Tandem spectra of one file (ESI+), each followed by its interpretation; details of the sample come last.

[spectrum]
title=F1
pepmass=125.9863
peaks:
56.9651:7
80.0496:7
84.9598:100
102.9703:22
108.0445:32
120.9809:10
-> Probably not a sample metabolite as such: calcium adduct ion, CaC3H4NO2+. Confidence 0.65. Retention 302 s.

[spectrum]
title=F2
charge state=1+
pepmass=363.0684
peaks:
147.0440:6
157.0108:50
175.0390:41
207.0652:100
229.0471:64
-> Likely Sinapoyl malate, COc1cc(C=CC(=O)OC(CC(=O)O)C(=O)O)cc(OC)c1O (C15H16O9, [M+Na]+). Class: Cinnamic acids and derivatives. Confidence 0.83. Retention 319 s.
Peak formulas, by exact mass: 147.0440 C9H7O2+ coumaroyl acylium | 157.0108 C4H6NaO5+ | 175.0390 C10H7O3+ | 207.0652 C11H11O4+ (piece *C(=O)C=Cc1cc(OC)c(O)c(OC)c1) | 229.0471 C11H10NaO4+
Chance of each structure for C15H16O9 [M+Na]+: Sinapoyl malate, COc1cc(C=CC(=O)OC(CC(=O)O)C(=O)O)cc(OC)c1O, p=83% | none of these, p=17%

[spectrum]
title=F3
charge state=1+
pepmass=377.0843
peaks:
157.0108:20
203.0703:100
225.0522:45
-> Tentative composition C16H18NaO9+. Confidence 0.66. Retention 282 s.
Peak formulas, by exact mass: 157.0108 C4H6NaO5+ | 203.0703 C12H11O3+ | 225.0522 C12H10NaO3+

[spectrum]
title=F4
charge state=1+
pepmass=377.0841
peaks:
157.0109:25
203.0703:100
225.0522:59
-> Tentative composition C16H18NaO9+. Confidence 0.66. Retention 296 s.
Peak formulas, by exact mass: 157.0109 C4H6NaO5+ | 203.0703 C12H11O3+ | 225.0522 C12H10NaO3+

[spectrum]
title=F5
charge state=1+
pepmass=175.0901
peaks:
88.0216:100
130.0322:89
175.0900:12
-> Tentatively N,N-dimethylmorpholine-4-carbothioamide, CN(C)C(=S)N1CCOCC1 (C7H14N2OS, [M+H]+). Confidence 0.60. Retention 279 s.
Peak formulas, by exact mass: 88.0216 C3H6NS+ (C4H9NO lost) | 130.0322 C5H8NOS+ (C2H7N lost) | 175.0900 C7H15N2OS+ precursor
Chance of each structure for C7H14N2OS [M+H]+: N,N-dimethylmorpholine-4-carbothioamide, CN(C)C(=S)N1CCOCC1, p=60% | none of these, p=40%

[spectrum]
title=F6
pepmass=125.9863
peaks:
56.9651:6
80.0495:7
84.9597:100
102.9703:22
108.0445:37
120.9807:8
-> Probably not a sample metabolite as such: calcium adduct ion, CaC3H4NO2+. Confidence 0.65. Retention 292 s.

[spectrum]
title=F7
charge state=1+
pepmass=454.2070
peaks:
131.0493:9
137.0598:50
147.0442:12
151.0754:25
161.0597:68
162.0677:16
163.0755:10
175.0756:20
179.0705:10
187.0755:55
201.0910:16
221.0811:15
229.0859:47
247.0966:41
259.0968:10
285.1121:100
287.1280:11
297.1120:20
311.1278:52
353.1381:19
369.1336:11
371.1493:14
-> Ion C22H32NO9+, likely [M+NH4]+ of C22H28O9; structure open. Confidence 0.97. Retention 297 s.
Peak formulas, by exact mass: 131.0493 C9H7O+ | 137.0598 C8H9O2+ | 147.0442 C9H7O2+ | 151.0754 C9H11O2+ | 161.0597 C10H9O2+ | 162.0677 C10H10O2+• | 163.0755 C10H11O2+ | 175.0756 C11H11O2+ | 179.0705 C10H11O3+ | 187.0755 C12H11O2+ | 201.0910 C13H13O2+ | 221.0811 C12H13O4+ | 229.0859 C14H13O3+ | 247.0966 C14H15O4+ | 259.0968 C15H15O4+ | 287.1280 C17H19O4+ | 311.1278 C19H19O4+ | 353.1381 C21H21O5+ | 369.1336 C21H21O6+ (CH11NO3 lost) | 371.1493 C21H23O6+ (CH9NO3 lost)

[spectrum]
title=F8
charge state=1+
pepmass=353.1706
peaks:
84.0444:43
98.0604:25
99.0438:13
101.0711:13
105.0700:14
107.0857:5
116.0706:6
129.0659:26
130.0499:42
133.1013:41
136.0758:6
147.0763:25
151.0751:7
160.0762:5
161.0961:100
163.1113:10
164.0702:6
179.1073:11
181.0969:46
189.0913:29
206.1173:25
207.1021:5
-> Ion C17H25N2O6+, likely [M+H]+ of C17H24N2O6; structure open. Confidence 0.75. Retention 318 s.
Peak formulas, by exact mass: 84.0444 C4H6NO+ | 98.0604 C5H8NO+ | 99.0438 C5H7O2+ | 101.0711 C4H9N2O+ | 105.0700 C8H9+ | 107.0857 C8H11+ | 116.0706 C5H10NO2+ | 129.0659 C5H9N2O2+ | 130.0499 C5H8NO3+ | 133.1013 C10H13+ | 136.0758 C8H10NO+ | 147.0763 C5H11N2O3+ | 151.0751 C9H11O2+ | 160.0762 C10H10NO+ | 161.0961 C11H13O+ | 163.1113 C11H15O+ | 164.0702 C9H10NO2+ | 179.1073 C11H15O2+ | 181.0969 C9H13N2O2+ | 189.0913 C12H13O2+ | 206.1173 C12H16NO2+ | 207.1021 C12H15O3+

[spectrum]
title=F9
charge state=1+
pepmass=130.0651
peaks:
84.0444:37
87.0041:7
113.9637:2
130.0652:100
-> Tentative composition C9H8N+. Retention 320 s.

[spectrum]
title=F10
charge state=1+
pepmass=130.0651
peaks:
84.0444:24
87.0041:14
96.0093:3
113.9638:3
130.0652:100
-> Tentative composition C9H8N+. Retention 316 s.

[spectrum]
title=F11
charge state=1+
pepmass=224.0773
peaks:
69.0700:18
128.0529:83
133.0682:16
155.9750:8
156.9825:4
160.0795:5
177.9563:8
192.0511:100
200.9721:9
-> Ion C8H18NO2S2+, likely [M+H]+ of C8H17NO2S2; structure open. Confidence 0.83. Retention 305 s.
Peak formulas, by exact mass: 69.0700 C5H9+ | 128.0529 C6H10NS+ (C2H8O2S lost) | 133.0682 C6H13OS+ (C2H5NOS lost) | 160.0795 C7H14NOS+ (CH4OS lost) | 192.0511 C7H14NOS2+ (CH4O lost)
Chance of each structure for C8H17NO2S2 [M+H]+: COC(=S)NCCCCC[S+](C)[O-] (in silico), p=19% | none of these, p=81%

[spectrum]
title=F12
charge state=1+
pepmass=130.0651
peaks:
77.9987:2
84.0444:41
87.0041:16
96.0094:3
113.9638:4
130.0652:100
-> Tentative composition C9H8N+. Retention 323 s.

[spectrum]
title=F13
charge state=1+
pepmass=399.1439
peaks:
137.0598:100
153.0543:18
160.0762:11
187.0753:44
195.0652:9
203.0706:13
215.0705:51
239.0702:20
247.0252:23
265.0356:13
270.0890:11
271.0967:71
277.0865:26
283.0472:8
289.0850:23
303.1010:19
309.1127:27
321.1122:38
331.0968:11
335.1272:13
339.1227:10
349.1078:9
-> Tentative composition C22H23O7+. Confidence 0.81. Retention 301 s.
Peak formulas, by exact mass: 137.0598 C8H9O2+ | 153.0543 C8H9O3+ | 187.0753 C12H11O2+ | 195.0652 C10H11O4+ | 203.0706 C12H11O3+ | 215.0705 C13H11O3+ | 239.0702 C15H11O3+ | 270.0890 C16H14O4+• | 271.0967 C16H15O4+ | 277.0865 C18H13O3+ | 303.1010 C20H15O3+ (C2H8O4 lost) | 309.1127 C19H17O4+ (C3H6O3 lost) | 321.1122 C20H17O4+ (C2H6O3 lost) | 331.0968 C21H15O4+ (CH8O3 lost) | 335.1272 C21H19O4+ (CH2O2 + H2O lost) | 339.1227 C20H19O5+ (C2H4O2 lost) | 349.1078 C21H17O5+ (CH6O2 lost)

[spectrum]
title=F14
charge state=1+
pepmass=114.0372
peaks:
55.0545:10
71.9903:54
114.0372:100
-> Likely 3-Butenyl isothiocyanate, C=CCCN=C=S (C5H7NS, [M+H]+). Confidence 0.79. Retention 311 s.
Peak formulas, by exact mass: 55.0545 C4H7+ (piece *CCC=C) | 71.9903 C2H2NS+ (C3H6 lost) | 114.0372 C5H8NS+ precursor
Chance of each structure for C5H7NS [M+H]+: 3-Butenyl isothiocyanate, C=CCCN=C=S, p=79% | none of these, p=21%

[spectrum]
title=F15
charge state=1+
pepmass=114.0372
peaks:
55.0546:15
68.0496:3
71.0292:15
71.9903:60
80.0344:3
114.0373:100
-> Tentatively 3-Butenyl isothiocyanate, C=CCCN=C=S (C5H7NS, [M+H]+). Class: Isothiocyanates. Confidence 0.63. Retention 324 s.
Peak formulas, by exact mass: 55.0546 C4H7+ (CHNS lost) | 68.0496 C4H6N+ (CH2S lost) | 71.9903 C2H2NS+ (C3H6 lost)
Chance of each structure for C5H7NS [M+H]+: 3-Butenyl isothiocyanate, C=CCCN=C=S, p=63% | 1-isothiocyanato-2-methylprop-1-ene, CC(C)=CN=C=S, p=6% | none of these, p=31%

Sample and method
Source: Arabidopsis thaliana
Acquired on: Q Exactive
Run details: genotype: tt4-2 mutant expressing kava SPS1
Dataset: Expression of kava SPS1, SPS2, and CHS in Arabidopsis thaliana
